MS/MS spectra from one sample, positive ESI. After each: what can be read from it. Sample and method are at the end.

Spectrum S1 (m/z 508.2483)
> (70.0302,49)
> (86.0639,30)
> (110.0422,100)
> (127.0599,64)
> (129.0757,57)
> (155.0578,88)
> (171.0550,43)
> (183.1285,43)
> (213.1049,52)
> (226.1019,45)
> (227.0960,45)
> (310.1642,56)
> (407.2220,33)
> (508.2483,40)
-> No annotation. Retention time: 2.3 min.

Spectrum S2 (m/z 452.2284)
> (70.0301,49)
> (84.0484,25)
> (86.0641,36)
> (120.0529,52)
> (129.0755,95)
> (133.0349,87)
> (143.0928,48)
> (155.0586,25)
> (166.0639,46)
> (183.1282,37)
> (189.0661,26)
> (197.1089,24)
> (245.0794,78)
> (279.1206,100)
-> By mass alone: 143.0928 C5H11N4O+. Retention time: 2.5 min.

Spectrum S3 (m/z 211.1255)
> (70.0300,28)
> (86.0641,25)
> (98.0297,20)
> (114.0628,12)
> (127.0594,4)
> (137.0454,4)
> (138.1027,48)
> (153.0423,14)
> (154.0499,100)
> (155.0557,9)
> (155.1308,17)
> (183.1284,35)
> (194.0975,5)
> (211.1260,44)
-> Unknown. Retention time: 2.6 min.

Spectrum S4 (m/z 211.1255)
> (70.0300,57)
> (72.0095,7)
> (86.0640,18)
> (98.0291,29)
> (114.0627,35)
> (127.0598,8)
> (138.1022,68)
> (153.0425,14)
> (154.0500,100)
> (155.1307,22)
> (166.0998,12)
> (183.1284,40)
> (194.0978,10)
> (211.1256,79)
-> Not annotated. Retention time: 2.7 min.

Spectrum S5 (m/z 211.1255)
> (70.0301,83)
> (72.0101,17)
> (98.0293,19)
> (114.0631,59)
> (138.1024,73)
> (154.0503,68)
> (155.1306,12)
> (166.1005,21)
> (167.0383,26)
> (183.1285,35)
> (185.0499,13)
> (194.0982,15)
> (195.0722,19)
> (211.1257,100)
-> Losses from the precursor: NH3 to 194.0982. Retention time: 2.7 min.

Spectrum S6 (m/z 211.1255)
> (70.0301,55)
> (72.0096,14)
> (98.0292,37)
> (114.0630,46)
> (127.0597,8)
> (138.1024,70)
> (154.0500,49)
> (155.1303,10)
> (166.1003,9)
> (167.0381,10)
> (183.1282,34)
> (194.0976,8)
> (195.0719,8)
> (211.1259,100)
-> Losses from the precursor: NH3 to 194.0976. Retention time: 2.7 min.

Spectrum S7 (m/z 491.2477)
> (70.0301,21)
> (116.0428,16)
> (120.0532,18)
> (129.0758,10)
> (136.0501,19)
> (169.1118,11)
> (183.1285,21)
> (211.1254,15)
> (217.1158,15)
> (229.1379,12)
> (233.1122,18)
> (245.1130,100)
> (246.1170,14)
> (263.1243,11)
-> By mass alone: 136.0501 C6H6N3O+. Retention time: 2.8 min.

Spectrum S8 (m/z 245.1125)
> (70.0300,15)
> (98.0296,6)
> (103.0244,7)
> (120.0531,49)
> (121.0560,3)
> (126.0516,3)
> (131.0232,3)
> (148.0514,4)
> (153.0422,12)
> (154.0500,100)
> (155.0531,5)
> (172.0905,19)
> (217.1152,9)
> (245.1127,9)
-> Losses from the precursor: C3H9NO2 to 154.0500. By mass alone: 154.0500 C7H8NO3+. Retention time: 2.8 min.

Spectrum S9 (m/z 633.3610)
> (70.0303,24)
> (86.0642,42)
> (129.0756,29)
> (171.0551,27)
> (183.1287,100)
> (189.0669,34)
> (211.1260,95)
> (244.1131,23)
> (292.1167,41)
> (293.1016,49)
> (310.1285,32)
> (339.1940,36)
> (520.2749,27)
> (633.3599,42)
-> Unassigned. Retention time: 2.9 min.

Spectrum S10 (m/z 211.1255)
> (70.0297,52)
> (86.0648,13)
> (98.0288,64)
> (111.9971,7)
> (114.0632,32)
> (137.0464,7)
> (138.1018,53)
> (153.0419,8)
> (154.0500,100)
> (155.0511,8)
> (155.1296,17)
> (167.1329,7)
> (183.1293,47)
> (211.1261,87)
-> Losses from the precursor: CO to 183.1293. Retention time: 3.9 min.

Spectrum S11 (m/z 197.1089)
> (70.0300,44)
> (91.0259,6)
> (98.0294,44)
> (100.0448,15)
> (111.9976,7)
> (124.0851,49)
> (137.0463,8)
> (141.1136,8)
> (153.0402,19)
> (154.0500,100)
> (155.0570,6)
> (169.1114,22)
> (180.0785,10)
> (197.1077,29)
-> Unknown. Retention time: 4.0 min.

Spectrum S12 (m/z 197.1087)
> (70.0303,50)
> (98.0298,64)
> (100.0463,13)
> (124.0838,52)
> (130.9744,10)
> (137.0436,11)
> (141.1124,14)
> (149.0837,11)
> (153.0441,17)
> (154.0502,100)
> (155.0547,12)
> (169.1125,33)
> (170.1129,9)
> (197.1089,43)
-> Losses from the precursor: CO to 169.1125. Retention time: 4.0 min.

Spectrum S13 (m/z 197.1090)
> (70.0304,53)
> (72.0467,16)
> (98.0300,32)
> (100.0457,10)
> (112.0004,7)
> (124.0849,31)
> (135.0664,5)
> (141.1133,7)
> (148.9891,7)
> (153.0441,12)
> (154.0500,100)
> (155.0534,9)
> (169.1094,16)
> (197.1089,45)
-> Unassigned. Retention time: 4.1 min.

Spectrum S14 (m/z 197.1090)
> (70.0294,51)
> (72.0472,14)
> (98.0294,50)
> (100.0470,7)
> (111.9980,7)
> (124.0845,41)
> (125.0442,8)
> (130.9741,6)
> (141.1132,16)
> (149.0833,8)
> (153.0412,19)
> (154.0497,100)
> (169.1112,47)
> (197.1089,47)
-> Unassigned. Retention time: 4.1 min.

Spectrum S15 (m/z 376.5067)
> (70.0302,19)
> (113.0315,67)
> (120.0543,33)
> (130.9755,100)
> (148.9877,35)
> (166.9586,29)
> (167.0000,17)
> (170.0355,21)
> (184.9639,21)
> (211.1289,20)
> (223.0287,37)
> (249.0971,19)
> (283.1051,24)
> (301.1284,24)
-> Reads as inorganic or metal-containing ion. This scan alone may not settle the call. (p = 0.75). Retention time: 4.1 min.

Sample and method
Organism or sample type: Staphylococcus sp.
Mass spectrometer: impact HD
Preparation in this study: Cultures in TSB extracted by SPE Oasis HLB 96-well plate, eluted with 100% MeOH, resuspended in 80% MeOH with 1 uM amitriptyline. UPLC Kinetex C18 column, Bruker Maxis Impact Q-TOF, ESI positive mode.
Extract: SPE HLB, 100% MeOH elution
Medium: TSB
Setting: human skin isolate
Material: culture extract of skin isolate
Study: Human Skin Microbiome Isolates
